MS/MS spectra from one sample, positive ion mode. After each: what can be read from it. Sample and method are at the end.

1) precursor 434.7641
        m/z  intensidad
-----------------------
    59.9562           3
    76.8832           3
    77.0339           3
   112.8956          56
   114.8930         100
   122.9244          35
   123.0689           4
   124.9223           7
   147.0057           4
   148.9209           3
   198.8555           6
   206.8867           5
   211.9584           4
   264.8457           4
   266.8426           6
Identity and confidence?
Reads as inorganic or metal-containing ion. Retention 89 s.

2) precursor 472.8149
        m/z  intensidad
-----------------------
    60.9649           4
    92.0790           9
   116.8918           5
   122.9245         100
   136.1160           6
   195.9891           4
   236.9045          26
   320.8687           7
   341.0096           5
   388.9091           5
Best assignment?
Reads as inorganic or metal-containing ion. Retention 86 s.

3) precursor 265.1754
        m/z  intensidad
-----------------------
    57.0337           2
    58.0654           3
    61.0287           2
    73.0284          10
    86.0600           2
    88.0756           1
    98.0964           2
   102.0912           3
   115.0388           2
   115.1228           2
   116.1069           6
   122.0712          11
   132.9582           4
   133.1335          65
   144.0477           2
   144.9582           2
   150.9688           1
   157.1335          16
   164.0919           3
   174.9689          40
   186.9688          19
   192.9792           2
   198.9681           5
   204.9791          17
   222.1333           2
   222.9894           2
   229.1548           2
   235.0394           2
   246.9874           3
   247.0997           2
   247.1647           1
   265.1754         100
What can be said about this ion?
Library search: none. No formula scored well. Precursor loses C5H8O4 to 133.1335. Fragments with one fitting formula: 164.0919 C6H14NO4+, 157.1335 C8H17N2O+, 133.1335 C6H17N2O+, 122.0712 C6H8N3+, 116.1069 C6H14NO+, 102.0912 C5H12NO+, 73.0284 C3H5O2+. Retention 103 s.

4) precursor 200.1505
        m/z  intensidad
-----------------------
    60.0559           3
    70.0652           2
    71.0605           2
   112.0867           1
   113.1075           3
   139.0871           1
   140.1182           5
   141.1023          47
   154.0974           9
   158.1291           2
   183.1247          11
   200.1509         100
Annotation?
[M+H]+ of C8H17N5O; best candidate, uncertain: 2-[3-(3-oxopiperazin-2-yl)propyl]guanidine, NC(N)=NCCCC1NCCNC1=O. Retention 89 s.
Peaks:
- 71.0605 C3H7N2+ loss of C5H11N3O
- 113.1075 C6H13N2+ loss of C2H5N3O
- 140.1182 C7H14N3+ loss of CH4N2O
- 141.1023 C7H13N2O+ loss of CH5N3
- 154.0974 C7H12N3O+ loss of CH6N2
- 183.1247 C8H15N4O+ loss of NH3
- 200.1509 C8H18N5O+ (precursor)
Chance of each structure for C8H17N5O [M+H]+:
- 2-[3-(3-oxopiperazin-2-yl)propyl]guanidine, NC(N)=NCCCC1NCCNC1=O 0.64
- other 0.36

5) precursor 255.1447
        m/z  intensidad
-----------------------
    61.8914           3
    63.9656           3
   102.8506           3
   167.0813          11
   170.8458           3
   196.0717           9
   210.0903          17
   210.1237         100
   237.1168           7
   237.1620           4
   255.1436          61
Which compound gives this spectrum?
Ion formula probably C11H19N4O3+. This ion alone may not settle the call. Retention 92 s.
Peaks:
- 167.0813 C8H11N2O2+ loss of C3H8N2O
- 196.0717 C8H10N3O3+ loss of C3H9N
- 210.1237 C10H16N3O2+ loss of CH3NO
- 255.1436 C11H19N4O3+ (precursor)

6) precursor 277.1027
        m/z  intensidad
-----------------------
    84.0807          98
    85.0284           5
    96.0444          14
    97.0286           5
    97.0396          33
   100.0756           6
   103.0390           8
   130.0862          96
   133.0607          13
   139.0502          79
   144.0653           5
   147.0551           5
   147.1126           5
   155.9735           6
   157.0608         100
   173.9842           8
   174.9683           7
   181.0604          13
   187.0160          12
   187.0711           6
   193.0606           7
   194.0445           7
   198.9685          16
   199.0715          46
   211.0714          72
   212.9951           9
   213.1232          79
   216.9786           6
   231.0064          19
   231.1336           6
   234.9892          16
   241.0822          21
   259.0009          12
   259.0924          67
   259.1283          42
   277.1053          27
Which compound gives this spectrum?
Ion formula probably C10H17N2O7+. Retention 96 s.
Peaks:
- 84.0807 C5H10N+ loss of C5H7NO7
- 85.0284 C4H5O2+ loss of C6H12N2O5
- 96.0444 C5H6NO+ loss of C5H11NO6
- 97.0286 C5H5O2+ loss of C5H12N2O5
- 97.0396 C4H5N2O+ loss of C6H12O6
- 100.0756 C5H10NO+ loss of C5H7NO6
- 103.0390 C4H7O3+ loss of C6H10N2O4
- 130.0862 C6H12NO2+ loss of C4H5NO5
- 133.0607 C4H9N2O3+ loss of C6H8O4
- 139.0502 C6H7N2O2+ loss of C4H10O5
- 144.0653 C6H10NO3+ loss of C4H7NO4
- 147.0551 C8H7N2O+ loss of C2H10O6
- 147.1126 C6H15N2O2+ loss of C4H2O5
- 157.0608 C6H9N2O3+ loss of C4H8O4
- 181.0604 C8H9N2O3+ loss of C2H8O4
- 187.0711 C7H11N2O4+ loss of C3H6O3
- 193.0606 C9H9N2O3+ loss of CH8O4
- 194.0445 C9H8NO4+ loss of CH9NO3
- 199.0715 C8H11N2O4+ loss of C2H6O3
- 211.0714 C9H11N2O4+ loss of CH6O3
- 241.0822 C10H13N2O5+ loss of 2 H2O
- 259.0924 C10H15N2O6+ loss of H2O
- 277.1053 C10H17N2O7+ (precursor)

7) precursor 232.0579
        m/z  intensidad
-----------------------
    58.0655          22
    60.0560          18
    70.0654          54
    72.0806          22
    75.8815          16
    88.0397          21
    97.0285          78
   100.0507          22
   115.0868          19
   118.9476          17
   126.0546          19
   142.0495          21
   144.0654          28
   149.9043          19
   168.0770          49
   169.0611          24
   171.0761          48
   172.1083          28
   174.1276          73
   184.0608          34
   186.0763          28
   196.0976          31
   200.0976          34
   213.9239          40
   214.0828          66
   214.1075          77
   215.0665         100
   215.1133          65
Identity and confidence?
Ion formula probably C7H15KNO5+. This ion alone may not settle the call. Retention 92 s.

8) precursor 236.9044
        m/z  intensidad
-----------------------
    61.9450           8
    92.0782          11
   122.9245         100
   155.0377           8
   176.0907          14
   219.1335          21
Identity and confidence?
Reads as inorganic or metal-containing ion. A better scan would help confirm this. Retention 85 s.

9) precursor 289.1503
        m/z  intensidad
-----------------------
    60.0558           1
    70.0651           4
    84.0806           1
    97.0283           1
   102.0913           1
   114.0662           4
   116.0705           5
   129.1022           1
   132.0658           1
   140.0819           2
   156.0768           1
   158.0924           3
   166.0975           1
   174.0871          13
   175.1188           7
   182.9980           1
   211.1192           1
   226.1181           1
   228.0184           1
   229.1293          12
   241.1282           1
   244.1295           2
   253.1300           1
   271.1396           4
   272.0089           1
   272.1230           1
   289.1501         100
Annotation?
Likely formula C11H20N4O5 ([M+H]+, ion C11H21N4O5+). A better scan would help confirm this. Retention 100 s.
Peaks:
- 70.0651 C4H8N+
- 84.0806 C5H10N+
- 97.0283 C5H5O2+ loss of C6H16N4O3
- 114.0662 C4H8N3O+ loss of C7H13NO4
- 116.0705 C5H10NO2+ loss of C6H11N3O3
- 129.1022 C6H13N2O+ loss of C5H8N2O4
- 132.0658 C5H10NO3+ loss of C6H11N3O2
- 140.0819 C6H10N3O+ loss of C5H11NO4
- 156.0768 C6H10N3O2+ loss of C5H11NO3
- 158.0924 C6H12N3O2+ loss of C5H9NO3
- 166.0975 C8H12N3O+ loss of C3H9NO4
- 174.0871 C6H12N3O3+ loss of C5H9NO2
- 175.1188 C6H15N4O2+ loss of C5H6O3
- 226.1181 C10H16N3O3+ loss of CH5NO2
- 229.1293 C9H17N4O3+ loss of C2H4O2
- 244.1295 C10H18N3O4+ loss of CH3NO
- 253.1300 C11H17N4O3+ loss of 2 H2O
- 271.1396 C11H19N4O4+ loss of H2O
- 272.1230 C11H18N3O5+ loss of NH3
- 289.1501 C11H21N4O5+ (precursor)
Chance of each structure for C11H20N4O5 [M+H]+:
- NC(CCCN=C1NC(=O)C(CC(O)CO)N1)C(=O)O 0.39
- CC1(C(O)CO)NC(=NCCCC(N)C(=O)O)NC1=O 0.05
- other 0.56

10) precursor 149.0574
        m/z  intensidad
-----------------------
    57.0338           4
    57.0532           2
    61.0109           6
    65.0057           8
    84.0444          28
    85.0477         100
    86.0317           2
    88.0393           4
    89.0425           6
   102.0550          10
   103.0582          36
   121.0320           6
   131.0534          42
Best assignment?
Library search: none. No formula scored well. Fragments with one fitting formula: 102.0550 C4H8NO2+, 84.0444 C4H6NO+. Possible markers: 84.0444 (glutamate or glutamine fragment). Retention 97 s.

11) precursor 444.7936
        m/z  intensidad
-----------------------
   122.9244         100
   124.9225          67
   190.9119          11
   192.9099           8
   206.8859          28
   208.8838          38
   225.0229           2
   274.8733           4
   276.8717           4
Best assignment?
Reads as inorganic or metal-containing ion. Retention 86 s.

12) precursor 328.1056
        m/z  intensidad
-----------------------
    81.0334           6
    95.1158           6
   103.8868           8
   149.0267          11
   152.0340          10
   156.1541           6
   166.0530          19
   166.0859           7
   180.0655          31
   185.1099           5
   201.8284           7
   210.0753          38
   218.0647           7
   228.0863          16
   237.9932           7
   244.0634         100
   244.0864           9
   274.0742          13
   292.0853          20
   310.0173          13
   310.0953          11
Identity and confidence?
Likely formula C11H21NO8S ([M+H]+, ion C11H22NO8S+). Retention 107 s.
Peaks:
- 81.0334 C5H5O+
- 149.0267 C5H9O3S+ loss of C6H13NO5
- 152.0340 C7H6NO3+ loss of C4H16O5S
- 166.0530 C5H12NO3S+ loss of C6H10O5
- 166.0859 C9H12NO2+ loss of C2H10O6S
- 180.0655 C9H10NO3+ loss of C2H12O5S
- 210.0753 C10H12NO4+ loss of CH10O4S
- 228.0863 C10H14NO5+ loss of CH8O3S
- 244.0634 C10H14NO4S+ loss of CH8O4
- 274.0742 C11H16NO5S+ loss of 3 H2O
- 292.0853 C11H18NO6S+ loss of 2 H2O
- 310.0953 C11H20NO7S+ loss of H2O
Chance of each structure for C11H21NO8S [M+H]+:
- CS(=O)CCC(NCC(=O)C(O)C(O)C(O)CO)C(=O)O (in silico) 0.13
- other 0.87

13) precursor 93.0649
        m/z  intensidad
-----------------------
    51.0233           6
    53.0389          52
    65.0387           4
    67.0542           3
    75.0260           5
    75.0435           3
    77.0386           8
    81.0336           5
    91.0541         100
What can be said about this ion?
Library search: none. No formula scored well. Retention 94 s.

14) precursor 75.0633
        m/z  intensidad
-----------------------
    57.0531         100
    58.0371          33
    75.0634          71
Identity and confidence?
Ion formula C3H8NO+; adduct and structure open. The selected precursor is its M+1 isotope peak. Retention 96 s.

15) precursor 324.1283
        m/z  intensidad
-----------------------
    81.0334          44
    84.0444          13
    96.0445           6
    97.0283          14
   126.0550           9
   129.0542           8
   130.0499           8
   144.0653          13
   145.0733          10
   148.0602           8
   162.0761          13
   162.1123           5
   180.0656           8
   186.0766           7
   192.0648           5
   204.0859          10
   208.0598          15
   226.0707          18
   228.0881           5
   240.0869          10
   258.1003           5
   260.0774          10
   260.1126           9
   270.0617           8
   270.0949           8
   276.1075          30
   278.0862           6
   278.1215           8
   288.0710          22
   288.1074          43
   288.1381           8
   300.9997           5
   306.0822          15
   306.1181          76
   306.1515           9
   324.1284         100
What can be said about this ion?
Ion formula probably C12H22NO9+. Retention 106 s.
Peaks:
- 81.0334 C5H5O+
- 84.0444 C4H6NO+
- 96.0445 C5H6NO+
- 97.0283 C5H5O2+
- 126.0550 C6H8NO2+ loss of C6H14O7
- 129.0542 C6H9O3+ loss of C6H13NO6
- 130.0499 C5H8NO3+ loss of C7H14O6
- 144.0653 C6H10NO3+ loss of C6H12O6
- 148.0602 C5H10NO4+ loss of C7H12O5
- 162.0761 C6H12NO4+ loss of C6H10O5
- 162.1123 C7H16NO3+ loss of C5H6O6
- 180.0656 C9H10NO3+ loss of C3H12O6
- 186.0766 C8H12NO4+ loss of C4H10O5
- 192.0648 C10H10NO3+ loss of C2H12O6
- 204.0859 C8H14NO5+ loss of C4H8O4
- 208.0598 C10H10NO4+ loss of C2H12O5
- 226.0707 C10H12NO5+ loss of C2H10O4
- 240.0869 C11H14NO5+ loss of CH8O4
- 260.1126 C11H18NO6+ loss of CH2O2 + H2O
- 276.1075 C11H18NO7+ loss of CH4O2
- 278.0862 C10H16NO8+ loss of C2H6O
- 288.1074 C12H18NO7+ loss of 2 H2O
- 306.1181 C12H20NO8+ loss of H2O
- 324.1284 C12H22NO9+ (precursor)

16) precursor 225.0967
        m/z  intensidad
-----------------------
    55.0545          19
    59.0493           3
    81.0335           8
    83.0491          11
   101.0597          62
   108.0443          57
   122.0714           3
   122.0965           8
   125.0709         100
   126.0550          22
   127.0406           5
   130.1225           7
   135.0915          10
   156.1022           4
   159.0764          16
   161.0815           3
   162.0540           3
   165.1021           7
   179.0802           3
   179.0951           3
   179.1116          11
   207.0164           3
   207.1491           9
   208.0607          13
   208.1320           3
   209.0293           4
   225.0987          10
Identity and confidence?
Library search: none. No formula scored well. Fragments with one fitting formula: 159.0764 C6H11N2O3+, 126.0550 C6H8NO2+, 125.0709 C6H9N2O+, 108.0443 C6H6NO+, 101.0597 C5H9O2+, 55.0545 C4H7+. Retention 105 s.

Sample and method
Source: Homo sapiens
Extract: wet
Treatment: vegan diet
Method: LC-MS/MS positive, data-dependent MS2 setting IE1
Material: stool
Title: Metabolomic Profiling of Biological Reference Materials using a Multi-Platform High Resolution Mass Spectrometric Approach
Keywords: Metabolomics, Biofluid
